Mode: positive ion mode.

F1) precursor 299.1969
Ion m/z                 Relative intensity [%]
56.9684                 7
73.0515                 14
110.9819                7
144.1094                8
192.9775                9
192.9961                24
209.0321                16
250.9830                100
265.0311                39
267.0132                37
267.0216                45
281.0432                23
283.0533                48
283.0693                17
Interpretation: Ion formula C15H27N2O4+; adduct and structure open. This scan alone may not settle the call. Some main peaks are unassigned, so the spectrum may be mixed. RT 1024 s.

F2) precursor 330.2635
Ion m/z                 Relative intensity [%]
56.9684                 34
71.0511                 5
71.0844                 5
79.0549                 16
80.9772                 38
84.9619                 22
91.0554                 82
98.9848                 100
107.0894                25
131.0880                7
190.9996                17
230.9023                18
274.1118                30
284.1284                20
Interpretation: Tentative composition C18H36NO4+. Some main peaks are unassigned, so the spectrum may be mixed. RT 1025 s.

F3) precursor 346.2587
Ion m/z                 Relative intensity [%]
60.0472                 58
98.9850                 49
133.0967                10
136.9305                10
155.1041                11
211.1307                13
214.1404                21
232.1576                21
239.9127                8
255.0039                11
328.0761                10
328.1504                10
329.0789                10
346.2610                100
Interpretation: By mass alone: 133.0967 C5H13N2O2+. RT 1026 s.

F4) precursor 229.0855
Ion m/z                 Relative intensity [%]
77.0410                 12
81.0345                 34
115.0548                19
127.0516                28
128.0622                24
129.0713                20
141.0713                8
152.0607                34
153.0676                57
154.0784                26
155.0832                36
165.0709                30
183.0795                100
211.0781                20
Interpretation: Ion formula C14H13O3+; adduct and structure open. This ion alone may not settle the call. RT 1029 s.

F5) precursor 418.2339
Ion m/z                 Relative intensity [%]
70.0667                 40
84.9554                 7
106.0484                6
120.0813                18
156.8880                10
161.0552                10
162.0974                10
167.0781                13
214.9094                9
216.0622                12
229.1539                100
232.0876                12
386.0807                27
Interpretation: Tentative composition C22H32N3O5+. Estimated probability 0.57. RT 1032 s.
Peak formulas, by exact mass: m/z 229.1539 C11H21N2O3+ (loss of C11H11NO2) | m/z 216.0622 C7H10N3O5+ | m/z 161.0552 C5H9N2O4+ | m/z 120.0813 C8H10N+
Possible structures for C22H31N3O5 [M+H]+ (probability): CC(=O)NC(Cc1ccccc1)C(=O)N1CCCC1C(=O)NC(CC(C)C)C(=O)O (in silico), p=0.09 | CCC(C)C(NC(=O)C1CCCN1C(=O)C(Cc1ccccc1)NC(C)=O)C(=O)O (in silico), p=0.03 | none of these, p=0.88

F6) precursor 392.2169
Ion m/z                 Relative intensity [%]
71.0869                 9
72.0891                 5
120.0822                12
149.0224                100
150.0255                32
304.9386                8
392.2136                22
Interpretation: Tentative composition C23H31NNaO3+. This scan alone may not settle the call. RT 1033 s.

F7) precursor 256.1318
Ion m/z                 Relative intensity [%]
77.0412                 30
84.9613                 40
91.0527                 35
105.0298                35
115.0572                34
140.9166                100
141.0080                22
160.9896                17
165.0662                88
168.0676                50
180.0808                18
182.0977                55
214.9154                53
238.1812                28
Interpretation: Ion formula C16H18NO2+; adduct and structure open. This scan alone may not settle the call. Some main peaks are unassigned, so the spectrum may be mixed. RT 1047 s.

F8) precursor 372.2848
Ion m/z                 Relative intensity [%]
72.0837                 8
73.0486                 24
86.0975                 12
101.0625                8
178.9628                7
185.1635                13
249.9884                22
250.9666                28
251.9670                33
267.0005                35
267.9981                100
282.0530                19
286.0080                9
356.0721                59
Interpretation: Tentative composition C19H38N3O4+. Some main peaks are unassigned, so the spectrum may be mixed. RT 1048 s.

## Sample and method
Source given for the study: vinegar
Acquired on: Agilent 5977B,  TripleTOF5600
Material: commercial vinegar
Data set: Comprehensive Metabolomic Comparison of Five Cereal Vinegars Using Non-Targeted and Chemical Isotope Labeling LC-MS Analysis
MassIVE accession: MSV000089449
